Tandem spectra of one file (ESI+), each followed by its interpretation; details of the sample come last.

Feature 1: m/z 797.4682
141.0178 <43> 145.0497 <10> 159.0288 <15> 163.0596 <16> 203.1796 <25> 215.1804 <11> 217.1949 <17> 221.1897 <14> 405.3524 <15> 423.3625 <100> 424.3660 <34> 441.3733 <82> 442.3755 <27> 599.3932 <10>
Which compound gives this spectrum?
[M+H]+ of C42H68O14; a weak lead is Soyasaponin III, CC1(C)CC(O)C2(C)CCC3(C)C(=CCC4C5(C)CCC(OC6OC(C(=O)O)C(O)C(O)C6OC6OC(CO)C(O)C(O)C6O)C(C)(CO)C5CCC43C)C2C1 or something close to it. Likely class: Prenol lipids. Eluted at 5.9 min.
Structure candidates for C42H68O14 [M+H]+, most likely first: Soyasaponin III, CC1(C)CC(O)C2(C)CCC3(C)C(=CCC4C5(C)CCC(OC6OC(C(=O)O)C(O)C(O)C6OC6OC(CO)C(O)C(O)C6O)C(C)(CO)C5CCC43C)C2C1: 0.69 | CC1(C)CC2C3=CCC4C5(C)CCC(OC6OC(C(=O)O)C(O)C(O)C6OC6OC(CO)C(O)C(O)C6O)C(C)(CO)C5CCC4(C)C3(C)CCC2(C)CC1O: 0.07 | something else: 0.24

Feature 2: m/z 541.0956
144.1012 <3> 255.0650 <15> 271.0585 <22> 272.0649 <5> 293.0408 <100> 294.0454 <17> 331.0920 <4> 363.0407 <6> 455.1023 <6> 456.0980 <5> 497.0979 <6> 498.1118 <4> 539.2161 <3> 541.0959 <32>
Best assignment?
Ion formula C24H22NaO13+; adduct and structure open. Eluted at 4.2 min.

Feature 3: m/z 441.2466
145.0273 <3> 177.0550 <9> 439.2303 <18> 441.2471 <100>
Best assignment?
Ion formula C21H38NaO8+; adduct and structure open. A better scan would help confirm this. Eluted at 4.5 min.

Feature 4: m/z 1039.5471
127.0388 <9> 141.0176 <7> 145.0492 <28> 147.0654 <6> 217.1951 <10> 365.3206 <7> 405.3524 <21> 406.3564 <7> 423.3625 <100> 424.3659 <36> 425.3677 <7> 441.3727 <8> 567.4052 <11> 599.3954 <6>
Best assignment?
[M+H]+ of C53H82O20; probably 3-Rha(1-2)Ara(1-2)GluA-22-DDMP Soyasaponenol B (NMR), CC1=C(O)C(=O)CC(OC2CC(C)(C)CC3C4=CCC5C6(C)CCC(OC7OC(C(=O)O)C(O)C(O)C7OC7OCC(O)C(O)C7OC7OC(C)C(O)C(O)C7O)C(C)(CO)C6CCC5(C)C4(C)CCC23C)O1 or a near isomer. Likely class: Organooxygen compounds. Eluted at 6.2 min.
Structure candidates for C53H82O20 [M+H]+, most likely first: 3-Rha(1-2)Ara(1-2)GluA-22-DDMP Soyasaponenol B (NMR), CC1=C(O)C(=O)CC(OC2CC(C)(C)CC3C4=CCC5C6(C)CCC(OC7OC(C(=O)O)C(O)C(O)C7OC7OCC(O)C(O)C7OC7OC(C)C(O)C(O)C7O)C(C)(CO)C6CCC5(C)C4(C)CCC23C)O1: 0.80 | something else: 0.20

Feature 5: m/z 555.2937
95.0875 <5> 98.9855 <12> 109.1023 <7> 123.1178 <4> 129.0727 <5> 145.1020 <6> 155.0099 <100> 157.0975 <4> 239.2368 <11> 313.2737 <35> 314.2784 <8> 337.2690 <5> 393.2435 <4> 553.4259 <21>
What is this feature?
Likely the lipid LPI 16:0 (C25H49O12P, [M+H-H2O]+). A better scan would help confirm this. Eluted at 6.8 min.

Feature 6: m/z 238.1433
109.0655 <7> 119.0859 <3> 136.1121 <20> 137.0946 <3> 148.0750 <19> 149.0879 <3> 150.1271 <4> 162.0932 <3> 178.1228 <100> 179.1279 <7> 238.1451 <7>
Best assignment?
Neutral losses: C2H4O2 to 178.1228. C13H20NO3+; most likely C13H19NO3 as [M+H]+. No structure assigned. Eluted at 5.4 min.

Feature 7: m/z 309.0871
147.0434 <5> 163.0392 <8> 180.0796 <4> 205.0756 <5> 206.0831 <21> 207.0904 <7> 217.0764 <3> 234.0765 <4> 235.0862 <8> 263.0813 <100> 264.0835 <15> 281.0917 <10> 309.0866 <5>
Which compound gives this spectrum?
Neutral losses: CH2O2 to 263.0813. Likely Flazin, O=C(O)c1cc2c([nH]c3ccccc32)c(-c2ccc(CO)o2)n1 (C17H12N2O4, [M+H]+). Likely class: Harmala alkaloids. Eluted at 4.6 min.
Structure candidates for C17H12N2O4 [M+H]+, most likely first: Flazin, O=C(O)c1cc2c([nH]c3ccccc32)c(-c2ccc(CO)o2)n1: 0.81 | something else: 0.19

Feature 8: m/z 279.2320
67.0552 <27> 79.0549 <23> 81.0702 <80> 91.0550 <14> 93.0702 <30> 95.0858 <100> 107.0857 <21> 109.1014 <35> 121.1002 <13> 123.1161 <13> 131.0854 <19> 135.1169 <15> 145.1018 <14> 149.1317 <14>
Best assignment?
Likely the lipid FA 18:3 (C18H30O2, [M+H]+). Eluted at 7.1 min.

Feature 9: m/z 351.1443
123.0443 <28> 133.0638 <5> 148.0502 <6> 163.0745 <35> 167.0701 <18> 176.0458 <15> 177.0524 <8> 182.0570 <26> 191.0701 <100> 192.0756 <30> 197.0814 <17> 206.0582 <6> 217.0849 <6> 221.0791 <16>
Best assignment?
C18H23O7+; most likely C18H22O7 as [M+H]+. No structure assigned. Eluted at 4.2 min.

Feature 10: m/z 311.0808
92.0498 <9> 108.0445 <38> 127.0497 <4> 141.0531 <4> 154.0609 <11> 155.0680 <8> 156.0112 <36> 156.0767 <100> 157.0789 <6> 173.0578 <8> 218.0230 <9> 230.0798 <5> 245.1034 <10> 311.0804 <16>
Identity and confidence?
Likely Sulfadimethoxine, COc1cc(NS(=O)(=O)c2ccc(N)cc2)nc(OC)n1 (C12H14N4O4S, [M+H]+). Likely class: Benzene and substituted derivatives. Eluted at 4.4 min.
Structure candidates for C12H14N4O4S [M+H]+, most likely first: Sulfadimethoxine, COc1cc(NS(=O)(=O)c2ccc(N)cc2)nc(OC)n1: 0.79 | sulphamoprine, COc1cc(OC)nc(NS(=O)(=O)c2ccc(N)cc2)n1: 0.09 | Sulfadoxine, COc1ncnc(NS(=O)(=O)c2ccc(N)cc2)c1OC: 0.05 | something else: 0.07

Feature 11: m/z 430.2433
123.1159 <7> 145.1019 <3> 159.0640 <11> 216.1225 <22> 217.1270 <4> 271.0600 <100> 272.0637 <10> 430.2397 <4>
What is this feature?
Ion formula C21H36NO8+; adduct and structure open. A better scan would help confirm this. Some main peaks are unassigned, so the spectrum may be mixed. Eluted at 3.9 min.

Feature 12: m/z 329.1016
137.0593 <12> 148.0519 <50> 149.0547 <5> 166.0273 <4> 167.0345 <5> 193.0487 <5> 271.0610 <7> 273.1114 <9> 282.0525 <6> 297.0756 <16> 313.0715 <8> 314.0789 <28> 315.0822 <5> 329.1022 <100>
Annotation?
Neutral losses: CH4O to 297.0756. [M+H]+ of C18H16O6; a weak lead is COc1ccc(-c2coc3cc(OC)cc(O)c3c2=O)c(OC)c1 or something close to it. Eluted at 6.6 min.
Structure candidates for C18H16O6 [M+H]+, most likely first: COc1ccc(-c2coc3cc(OC)cc(O)c3c2=O)c(OC)c1: 0.28 | something else: 0.72

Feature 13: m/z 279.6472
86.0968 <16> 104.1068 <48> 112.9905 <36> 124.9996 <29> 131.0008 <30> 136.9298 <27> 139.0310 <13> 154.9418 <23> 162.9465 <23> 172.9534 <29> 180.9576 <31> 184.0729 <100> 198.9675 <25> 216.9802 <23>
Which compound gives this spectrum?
Unassigned. Eluted at 6.8 min.

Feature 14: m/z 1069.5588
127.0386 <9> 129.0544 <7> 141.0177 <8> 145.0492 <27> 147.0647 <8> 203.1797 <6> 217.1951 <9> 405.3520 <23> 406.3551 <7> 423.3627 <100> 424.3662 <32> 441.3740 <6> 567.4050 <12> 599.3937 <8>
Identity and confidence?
[M+H]+ of C54H84O21; probably Soyasaponin bg, CC1=C(O)C(=O)CC(OC2CC(C)(C)CC3C4=CCC5C6(C)CCC(OC7OC(C(=O)O)C(O)C(O)C7OC7OC(CO)C(O)C(O)C7OC7OC(C)C(O)C(O)C7O)C(C)(CO)C6CCC5(C)C4(C)CCC23C)O1 or a near isomer. Eluted at 6.1 min.
Structure candidates for C54H84O21 [M+H]+, most likely first: Soyasaponin bg, CC1=C(O)C(=O)CC(OC2CC(C)(C)CC3C4=CCC5C6(C)CCC(OC7OC(C(=O)O)C(O)C(O)C7OC7OC(CO)C(O)C(O)C7OC7OC(C)C(O)C(O)C7O)C(C)(CO)C6CCC5(C)C4(C)CCC23C)O1: 0.72 | something else: 0.28

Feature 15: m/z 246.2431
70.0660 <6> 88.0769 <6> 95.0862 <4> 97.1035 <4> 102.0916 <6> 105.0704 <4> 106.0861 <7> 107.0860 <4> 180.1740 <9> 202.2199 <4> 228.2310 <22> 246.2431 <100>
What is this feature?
Ion formula C14H32NO2+; adduct and structure open. Eluted at 5.1 min.

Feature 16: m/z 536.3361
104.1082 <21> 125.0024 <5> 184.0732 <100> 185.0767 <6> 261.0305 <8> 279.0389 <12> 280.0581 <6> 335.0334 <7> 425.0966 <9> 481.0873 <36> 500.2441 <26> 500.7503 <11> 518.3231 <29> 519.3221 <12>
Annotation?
Likely the lipid PC 18:1 (C26H50NO8P, [M+H]+). Eluted at 5.8 min.

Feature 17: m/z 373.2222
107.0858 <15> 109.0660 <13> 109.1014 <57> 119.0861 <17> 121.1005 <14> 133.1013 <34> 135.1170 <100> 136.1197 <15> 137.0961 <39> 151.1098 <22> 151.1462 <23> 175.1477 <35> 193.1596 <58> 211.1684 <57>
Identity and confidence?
Neutral losses: C6H10O5 to 211.1684, C6H12O6 to 193.1596. C19H33O7+; most likely C19H32O7 as [M+H]+. No structure assigned. Likely class: Fatty Acyls. Eluted at 4.1 min.
Structure candidates for C19H32O7 [M+H]+, most likely first: CC1=CC(=O)CC(C)(C)C1CCC(C)OC1OC(CO)C(O)C(O)C1O: 0.12 | something else: 0.88

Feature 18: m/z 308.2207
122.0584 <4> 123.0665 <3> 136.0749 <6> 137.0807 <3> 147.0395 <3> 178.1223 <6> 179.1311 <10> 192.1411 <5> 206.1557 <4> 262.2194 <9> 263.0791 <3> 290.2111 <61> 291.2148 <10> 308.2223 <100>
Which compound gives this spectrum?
Neutral losses: H2O to 290.2111. Tentative composition C18H30NO3+. A better scan would help confirm this. Eluted at 4.7 min.

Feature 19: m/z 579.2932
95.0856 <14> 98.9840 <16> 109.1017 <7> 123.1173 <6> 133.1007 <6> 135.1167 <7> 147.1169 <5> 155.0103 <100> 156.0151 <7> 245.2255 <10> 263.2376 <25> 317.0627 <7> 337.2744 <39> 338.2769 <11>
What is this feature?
Tentative composition C27H48O11P+. Likely class: Glycerophospholipids. Eluted at 6.6 min.

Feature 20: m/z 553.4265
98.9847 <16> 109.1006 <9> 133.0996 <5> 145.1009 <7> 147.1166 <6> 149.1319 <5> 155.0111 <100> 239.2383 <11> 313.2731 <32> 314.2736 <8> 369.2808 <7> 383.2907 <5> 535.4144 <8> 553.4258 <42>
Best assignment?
By mass alone: 147.1166 C11H15+, 145.1009 C11H13+, 109.1006 C8H13+. Eluted at 6.7 min.

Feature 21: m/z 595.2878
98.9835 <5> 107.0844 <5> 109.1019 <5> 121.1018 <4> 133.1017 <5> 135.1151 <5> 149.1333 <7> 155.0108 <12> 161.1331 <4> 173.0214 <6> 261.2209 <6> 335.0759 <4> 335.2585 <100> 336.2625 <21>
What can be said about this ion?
Likely the lipid LPI 18:3 (C27H47O12P, [M+H]+). Eluted at 6.3 min.

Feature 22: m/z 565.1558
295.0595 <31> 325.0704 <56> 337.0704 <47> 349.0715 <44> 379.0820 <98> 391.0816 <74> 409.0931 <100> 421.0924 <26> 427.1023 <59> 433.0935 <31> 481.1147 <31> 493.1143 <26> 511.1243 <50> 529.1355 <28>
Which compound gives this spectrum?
Neutral losses: 2 H2O to 529.1355, 3 H2O to 511.1243. Ion formula C26H29O14+; adduct and structure open. Eluted at 3.5 min.

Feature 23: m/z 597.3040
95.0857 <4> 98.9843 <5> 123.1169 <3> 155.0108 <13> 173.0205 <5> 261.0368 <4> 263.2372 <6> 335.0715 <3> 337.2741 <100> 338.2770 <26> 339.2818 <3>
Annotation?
Tentatively the lipid LPI 18:2 (C27H49O12P, [M+H]+). Eluted at 6.6 min.

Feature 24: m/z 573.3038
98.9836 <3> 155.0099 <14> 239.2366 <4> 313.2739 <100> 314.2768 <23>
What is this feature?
Likely the lipid LPI 16:0 (C25H49O12P, [M+H]+). Eluted at 6.7 min.

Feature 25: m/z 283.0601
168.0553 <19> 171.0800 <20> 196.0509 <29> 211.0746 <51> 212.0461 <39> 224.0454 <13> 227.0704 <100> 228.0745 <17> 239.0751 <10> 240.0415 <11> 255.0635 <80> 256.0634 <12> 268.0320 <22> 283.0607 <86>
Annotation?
Tentative composition C16H11O5+. The call may need more than this one scan. Eluted at 5.9 min.

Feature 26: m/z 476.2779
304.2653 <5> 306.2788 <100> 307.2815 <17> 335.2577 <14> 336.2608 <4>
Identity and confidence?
Neutral losses: C2H8NO4P to 335.2577. Likely the lipid LPE 18:3 (C23H42NO7P, [M+H]+). Eluted at 6.5 min.

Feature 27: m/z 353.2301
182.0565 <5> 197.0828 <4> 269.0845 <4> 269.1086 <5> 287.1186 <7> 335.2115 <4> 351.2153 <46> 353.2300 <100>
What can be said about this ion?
C18H34NaO5+; most likely C18H34O5 as [M+Na]+. No structure assigned. Eluted at 5.2 min.

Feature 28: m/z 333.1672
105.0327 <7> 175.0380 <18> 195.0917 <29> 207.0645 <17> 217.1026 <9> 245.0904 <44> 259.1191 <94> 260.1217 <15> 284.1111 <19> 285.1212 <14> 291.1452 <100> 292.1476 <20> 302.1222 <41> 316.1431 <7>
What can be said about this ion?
Tentative composition C15H21N6O3+. A better scan would help confirm this. Eluted at 3.6 min.

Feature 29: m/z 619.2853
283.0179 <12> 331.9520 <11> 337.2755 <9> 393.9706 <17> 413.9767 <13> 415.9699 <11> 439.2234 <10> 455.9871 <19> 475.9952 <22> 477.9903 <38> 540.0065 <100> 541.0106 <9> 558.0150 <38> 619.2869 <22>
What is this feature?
Tentative composition C27H49NaO12P+. A better scan would help confirm this. Some main peaks are unassigned, so the spectrum may be mixed. Eluted at 6.6 min.

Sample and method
Source given for the study: food metagenome
Mass spectrometer: maXis
Material: Grain_mixtures_zoo_foods_wheat_base
Method: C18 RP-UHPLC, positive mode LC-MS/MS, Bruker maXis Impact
Food description: mazuri elephant supplement 29
Extract: ethanol
Title: GFOP - Food - Plate22 grain complex
